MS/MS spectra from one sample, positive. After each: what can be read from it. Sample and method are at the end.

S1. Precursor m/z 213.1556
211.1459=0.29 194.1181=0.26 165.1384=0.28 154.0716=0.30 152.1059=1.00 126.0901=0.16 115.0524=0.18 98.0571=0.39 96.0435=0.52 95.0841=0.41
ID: Formula: undetermined. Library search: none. RT 5.3 min.

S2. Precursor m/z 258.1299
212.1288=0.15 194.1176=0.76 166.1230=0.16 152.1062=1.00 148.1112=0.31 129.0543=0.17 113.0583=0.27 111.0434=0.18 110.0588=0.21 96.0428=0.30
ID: C12H20NO5+; most likely C12H19NO5 as [M+H]+. No structure assigned. Confidence 0.73. RT 5.4 min.
Peak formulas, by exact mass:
  m/z 96.0428 C5H6NO+
  m/z 110.0588 C6H8NO+
  m/z 111.0434 C6H7O2+
  m/z 113.0583 C6H9O2+
  m/z 129.0543 C6H9O3+
  m/z 148.1112 C10H14N+
  m/z 152.1062 C9H14NO+
  m/z 166.1230 C10H16NO+ (loss of C2H4O4)
  m/z 194.1176 C11H16NO2+ (loss of CH2O2 + H2O)
  m/z 212.1288 C11H18NO3+ (loss of CH2O2)

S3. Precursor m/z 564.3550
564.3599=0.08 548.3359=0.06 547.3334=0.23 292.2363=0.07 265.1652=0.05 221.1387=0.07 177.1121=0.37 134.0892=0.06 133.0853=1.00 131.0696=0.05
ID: Likely dodecaethylene glycol, OCCOCCOCCOCCOCCOCCOCCOCCOCCOCCOCCOCCO (C24H50O13, [M+NH4]+). Likely class: Organooxygen compounds. Confidence 0.89. RT 4.9 min.
Possible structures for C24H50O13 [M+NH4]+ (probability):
  dodecaethylene glycol, OCCOCCOCCOCCOCCOCCOCCOCCOCCOCCOCCOCCO (0.89)
  something else (0.11)
Peak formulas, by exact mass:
  m/z 131.0696 C6H11O3+
  m/z 133.0853 C6H13O3+ (*CCOCCOCCO)
  m/z 177.1121 C8H17O4+ (*CCOCCOCCOCCO)
  m/z 221.1387 C10H21O5+ (*CCOCCOCCOCCOCCO)
  m/z 547.3334 C24H51O13+ (loss of NH3)
  m/z 564.3599 C24H54NO13+ (precursor)

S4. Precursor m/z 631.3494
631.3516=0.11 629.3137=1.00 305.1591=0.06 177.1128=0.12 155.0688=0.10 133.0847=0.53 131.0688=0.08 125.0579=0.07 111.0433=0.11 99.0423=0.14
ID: Best ion formula, uncertain: C28H55O15+. RT 5.0 min.

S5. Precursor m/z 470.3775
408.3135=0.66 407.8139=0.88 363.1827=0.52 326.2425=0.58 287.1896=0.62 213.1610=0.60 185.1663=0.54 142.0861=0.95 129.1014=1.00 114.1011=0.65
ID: Formula: undetermined. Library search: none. RT 5.1 min.

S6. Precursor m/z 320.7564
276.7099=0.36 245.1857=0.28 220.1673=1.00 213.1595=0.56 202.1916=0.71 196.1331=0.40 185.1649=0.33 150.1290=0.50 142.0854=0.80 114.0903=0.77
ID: Formula: undetermined. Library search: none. RT 5.1 min.

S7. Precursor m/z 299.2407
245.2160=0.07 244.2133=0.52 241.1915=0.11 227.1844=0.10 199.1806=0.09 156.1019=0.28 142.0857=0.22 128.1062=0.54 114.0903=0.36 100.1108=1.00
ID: Fragments with one fitting formula: 100.1108 C6H14N+. Ranked ion formulas (unconfirmed): C15H31N4O2+ 0.14. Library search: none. RT 5.1 min.

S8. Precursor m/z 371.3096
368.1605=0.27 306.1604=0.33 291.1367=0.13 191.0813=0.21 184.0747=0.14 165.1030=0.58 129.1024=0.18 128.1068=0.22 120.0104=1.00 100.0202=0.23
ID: Formula: undetermined. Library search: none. RT 5.0 min.

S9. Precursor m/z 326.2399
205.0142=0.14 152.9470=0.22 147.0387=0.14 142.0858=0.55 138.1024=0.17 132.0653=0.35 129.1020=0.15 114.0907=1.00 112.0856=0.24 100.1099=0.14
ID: Fragments with one fitting formula: 100.1099 C6H14N+. Ranked ion formulas (unconfirmed): C17H32N3O3+ 0.17. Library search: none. RT 5.1 min.

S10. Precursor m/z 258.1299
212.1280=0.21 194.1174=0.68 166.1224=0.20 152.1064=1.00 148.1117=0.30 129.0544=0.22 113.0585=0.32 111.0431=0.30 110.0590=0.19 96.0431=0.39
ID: C12H20NO5+; most likely C12H19NO5 as [M+H]+. No structure assigned. Confidence 0.73. RT 4.9 min.
Peak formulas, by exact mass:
  m/z 96.0431 C5H6NO+
  m/z 110.0590 C6H8NO+
  m/z 111.0431 C6H7O2+
  m/z 113.0585 C6H9O2+
  m/z 129.0544 C6H9O3+
  m/z 148.1117 C10H14N+
  m/z 152.1064 C9H14NO+
  m/z 166.1224 C10H16NO+ (loss of C2H4O4)
  m/z 194.1174 C11H16NO2+ (loss of CH2O2 + H2O)
  m/z 212.1280 C11H18NO3+ (loss of CH2O2)

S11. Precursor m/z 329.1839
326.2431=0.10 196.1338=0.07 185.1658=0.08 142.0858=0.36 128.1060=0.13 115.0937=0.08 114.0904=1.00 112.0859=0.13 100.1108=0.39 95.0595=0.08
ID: Ranked ion formulas (unconfirmed): C19H25N2O3+ 0.64. If right, neutral C19H24N2O3, [M+H]+. Under C19H25N2O3+: fragment formulas: 196.1338 C11H18NO2+, 142.0858 C7H12NO2+, 128.1060 C7H14NO+, 114.0904 C6H12NO+, 100.1108 C6H14N+, 95.0595 C5H7N2+. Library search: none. RT 5.3 min.

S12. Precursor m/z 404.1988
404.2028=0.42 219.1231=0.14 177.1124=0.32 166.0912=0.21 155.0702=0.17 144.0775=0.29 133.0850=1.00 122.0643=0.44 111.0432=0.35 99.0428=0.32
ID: Ranked ion formulas (unconfirmed): C21H30N3O3S+ 0.14. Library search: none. RT 5.4 min.

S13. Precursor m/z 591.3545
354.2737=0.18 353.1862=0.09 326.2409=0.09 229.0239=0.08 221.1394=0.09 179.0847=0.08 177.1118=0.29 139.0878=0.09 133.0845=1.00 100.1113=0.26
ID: Likely HO-PEG13-OH, OCCOCCOCCOCCOCCOCCOCCOCCOCCOCCOCCOCCOCCO (C26H54O14, [M+H]+). Likely class: Organooxygen compounds. A better scan would help confirm this. Confidence 0.77. RT 5.1 min.
Possible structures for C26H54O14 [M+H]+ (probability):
  HO-PEG13-OH, OCCOCCOCCOCCOCCOCCOCCOCCOCCOCCOCCOCCOCCO (0.77)
  something else (0.23)
Peak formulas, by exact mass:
  m/z 133.0845 C6H13O3+ (*CCOCCOCCO)
  m/z 177.1118 C8H17O4+ (*CCOCCOCCOCCO)
  m/z 179.0847 C14H11+
  m/z 221.1394 C10H21O5+ (*CCOCCOCCOCCOCCO)

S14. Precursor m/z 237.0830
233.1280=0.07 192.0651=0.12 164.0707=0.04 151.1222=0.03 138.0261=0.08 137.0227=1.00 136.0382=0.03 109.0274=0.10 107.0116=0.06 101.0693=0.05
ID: [M+H]+ of C11H12N2O4; best candidate, uncertain: CC1OC(c2cccc(O)c2O)=NC1C(N)=O. Likely class: Carboxylic acids and derivatives. Confidence 0.68. RT 5.3 min.
Possible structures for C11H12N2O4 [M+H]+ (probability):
  CC1OC(c2cccc(O)c2O)=NC1C(N)=O (0.68)
  something else (0.32)
Peak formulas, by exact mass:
  m/z 101.0693 C4H9N2O+
  m/z 109.0274 C6H5O2+
  m/z 137.0227 C7H5O3+
  m/z 164.0707 C9H10NO2+ (loss of C2H3NO2)
  m/z 192.0651 C10H10NO3+ (loss of CH3NO)

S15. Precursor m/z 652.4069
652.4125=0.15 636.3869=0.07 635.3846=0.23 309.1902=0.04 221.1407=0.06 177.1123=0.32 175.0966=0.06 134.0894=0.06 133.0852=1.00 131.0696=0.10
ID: Likely HO-PEG14-OH, OCCOCCOCCOCCOCCOCCOCCOCCOCCOCCOCCOCCOCCOCCO (C28H58O15, [M+NH4]+). Likely class: Organooxygen compounds. Confidence 0.83. RT 5.2 min.
Possible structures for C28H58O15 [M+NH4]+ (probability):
  HO-PEG14-OH, OCCOCCOCCOCCOCCOCCOCCOCCOCCOCCOCCOCCOCCOCCO (0.83)
  something else (0.17)
Peak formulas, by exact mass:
  m/z 131.0696 C6H11O3+
  m/z 133.0852 C6H13O3+ (*CCOCCOCCO)
  m/z 175.0966 C8H15O4+
  m/z 177.1123 C8H17O4+ (*CCOCCOCCOCCO)
  m/z 309.1902 C14H29O7+ (*CCOCCOCCOCCOCCOCCOCCO)
  m/z 635.3846 C28H59O15+ (loss of NH3)
  m/z 652.4125 C28H62NO15+ (precursor)

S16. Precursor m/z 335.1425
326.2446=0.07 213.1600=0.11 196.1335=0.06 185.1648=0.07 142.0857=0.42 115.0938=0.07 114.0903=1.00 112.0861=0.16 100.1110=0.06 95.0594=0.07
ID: Fragments with one fitting formula: 100.1110 C6H14N+. Ranked ion formulas (unconfirmed): C13H23N2O8+ 0.34. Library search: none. RT 5.1 min.

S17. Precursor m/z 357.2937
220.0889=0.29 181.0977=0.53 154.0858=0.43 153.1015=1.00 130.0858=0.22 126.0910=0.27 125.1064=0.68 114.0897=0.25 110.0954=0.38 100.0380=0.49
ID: Formula: undetermined. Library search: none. RT 4.7 min.

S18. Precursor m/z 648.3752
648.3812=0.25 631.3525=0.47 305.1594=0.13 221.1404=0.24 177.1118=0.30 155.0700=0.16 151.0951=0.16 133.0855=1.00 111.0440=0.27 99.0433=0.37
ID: Neutral losses: NH3 to 631.3525. Ranked ion formulas (unconfirmed): C28H58NO15+ 0.48; C41H50N3O4+ 0.09. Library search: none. RT 5.1 min.

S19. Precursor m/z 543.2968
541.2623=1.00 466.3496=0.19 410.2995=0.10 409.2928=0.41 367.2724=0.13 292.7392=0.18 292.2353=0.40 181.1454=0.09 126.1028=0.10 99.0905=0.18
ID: Best ion formula, uncertain: C24H47O13+. A better scan would help confirm this. Much of the strong signal is not assigned to this ion. RT 4.8 min.

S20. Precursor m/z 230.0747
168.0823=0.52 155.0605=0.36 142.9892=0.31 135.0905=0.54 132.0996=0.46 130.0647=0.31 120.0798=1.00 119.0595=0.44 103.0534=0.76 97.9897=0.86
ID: Neutral losses: H3PO4 to 132.0996. Formula: undetermined. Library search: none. RT 4.6 min.

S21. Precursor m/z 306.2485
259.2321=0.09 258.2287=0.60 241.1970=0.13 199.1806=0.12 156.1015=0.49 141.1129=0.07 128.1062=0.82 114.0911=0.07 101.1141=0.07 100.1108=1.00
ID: Fragments with one fitting formula: 100.1108 C6H14N+. Formula: undetermined. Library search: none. RT 5.5 min.

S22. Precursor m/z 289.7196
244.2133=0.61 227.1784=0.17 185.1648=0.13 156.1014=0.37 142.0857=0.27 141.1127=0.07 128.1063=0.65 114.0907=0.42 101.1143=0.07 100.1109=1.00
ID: Formula: undetermined. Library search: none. RT 4.9 min.

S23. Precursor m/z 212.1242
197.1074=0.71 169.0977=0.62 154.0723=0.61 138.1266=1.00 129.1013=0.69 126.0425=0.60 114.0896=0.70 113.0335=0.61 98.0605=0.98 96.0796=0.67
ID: Best ion formula, uncertain: C11H18NO3+. May be an in-source fragment. Confidence 0.66. RT 5.4 min.
Peak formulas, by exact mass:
  m/z 96.0796 C6H10N+
  m/z 98.0605 C5H8NO+
  m/z 114.0896 C6H12NO+ (loss of C5H6O2)
  m/z 138.1266 C9H16N+ (loss of C2H2O3)

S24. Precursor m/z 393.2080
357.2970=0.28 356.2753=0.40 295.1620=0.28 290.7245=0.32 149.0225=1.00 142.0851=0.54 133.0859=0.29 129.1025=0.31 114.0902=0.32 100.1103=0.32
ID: Fragments with one fitting formula: 100.1103 C6H14N+. Formula: undetermined. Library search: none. RT 5.4 min.

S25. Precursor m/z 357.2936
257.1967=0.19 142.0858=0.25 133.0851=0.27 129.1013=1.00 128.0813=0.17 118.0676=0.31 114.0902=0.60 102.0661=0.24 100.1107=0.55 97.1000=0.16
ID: Fragments with one fitting formula: 100.1107 C6H14N+, 97.1000 C7H13+. Formula: undetermined. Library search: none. RT 5.4 min.

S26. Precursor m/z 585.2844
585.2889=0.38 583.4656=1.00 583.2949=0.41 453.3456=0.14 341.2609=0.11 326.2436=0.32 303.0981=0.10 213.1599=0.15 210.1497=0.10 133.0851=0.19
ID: Best ion formula, uncertain: C24H50KO13+. This ion alone may not settle the call. Much of the strong signal is not assigned to this ion. RT 5.0 min.

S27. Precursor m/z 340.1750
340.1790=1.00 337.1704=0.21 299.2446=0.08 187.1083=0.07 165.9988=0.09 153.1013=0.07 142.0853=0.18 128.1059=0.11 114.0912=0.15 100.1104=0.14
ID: Fragments with one fitting formula: 100.1104 C6H14N+. Formula: undetermined. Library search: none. RT 5.2 min.

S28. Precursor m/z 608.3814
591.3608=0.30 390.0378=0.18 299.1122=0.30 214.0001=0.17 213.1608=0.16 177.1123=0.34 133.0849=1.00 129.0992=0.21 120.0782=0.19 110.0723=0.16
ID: [M+NH4]+ of C26H54O14; best candidate, uncertain: HO-PEG13-OH, OCCOCCOCCOCCOCCOCCOCCOCCOCCOCCOCCOCCOCCO. Confidence 0.60. RT 5.2 min.
Possible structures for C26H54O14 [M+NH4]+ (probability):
  HO-PEG13-OH, OCCOCCOCCOCCOCCOCCOCCOCCOCCOCCOCCOCCOCCO (0.60)
  something else (0.40)
Peak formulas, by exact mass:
  m/z 133.0849 C6H13O3+
  m/z 177.1123 C8H17O4+
  m/z 213.1608 C16H21+
  m/z 299.1122 C14H19O7+
  m/z 591.3608 C26H55O14+ (loss of NH3)

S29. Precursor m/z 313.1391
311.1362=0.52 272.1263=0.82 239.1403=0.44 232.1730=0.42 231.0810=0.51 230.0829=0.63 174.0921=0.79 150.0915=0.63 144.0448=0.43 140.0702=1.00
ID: Neutral losses: C2H2O3 to 239.1403. Formula: undetermined. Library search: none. RT 4.5 min.

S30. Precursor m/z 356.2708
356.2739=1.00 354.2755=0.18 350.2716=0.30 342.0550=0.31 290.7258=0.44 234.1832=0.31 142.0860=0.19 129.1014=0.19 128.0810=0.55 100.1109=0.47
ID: Fragments with one fitting formula: 100.1109 C6H14N+. Formula: undetermined. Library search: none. RT 5.5 min.

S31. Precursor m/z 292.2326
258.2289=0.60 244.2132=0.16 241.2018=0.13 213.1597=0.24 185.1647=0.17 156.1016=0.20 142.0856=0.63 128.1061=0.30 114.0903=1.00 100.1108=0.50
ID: Fragments with one fitting formula: 100.1108 C6H14N+. Formula: undetermined. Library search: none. RT 5.0 min.

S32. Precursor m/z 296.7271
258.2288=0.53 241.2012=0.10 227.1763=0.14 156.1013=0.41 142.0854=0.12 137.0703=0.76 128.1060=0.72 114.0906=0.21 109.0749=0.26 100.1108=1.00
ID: Formula: undetermined. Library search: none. RT 5.2 min.

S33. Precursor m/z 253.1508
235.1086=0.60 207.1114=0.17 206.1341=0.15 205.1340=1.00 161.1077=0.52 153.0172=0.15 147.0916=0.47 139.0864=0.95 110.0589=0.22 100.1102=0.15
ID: Neutral losses: C2H6O to 207.1114. Fragments with one fitting formula: 100.1102 C6H14N+. Formula: undetermined. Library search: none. RT 4.7 min.

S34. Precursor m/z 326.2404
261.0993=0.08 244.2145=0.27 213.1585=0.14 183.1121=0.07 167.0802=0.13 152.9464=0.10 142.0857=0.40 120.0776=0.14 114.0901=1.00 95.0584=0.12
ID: Ranked ion formulas (unconfirmed): C17H32N3O3+ 0.21. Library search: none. RT 4.7 min.

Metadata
Source: Photorhabdus or Xenorhabdus
Instrument: impact
Preparation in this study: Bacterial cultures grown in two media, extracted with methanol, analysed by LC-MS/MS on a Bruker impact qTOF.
This injection: method: Bruker impact qTOF LC-MS/MS; extract: methanol; material: bacterial culture extract
Project: PhotoXeno Thai screen
Tags: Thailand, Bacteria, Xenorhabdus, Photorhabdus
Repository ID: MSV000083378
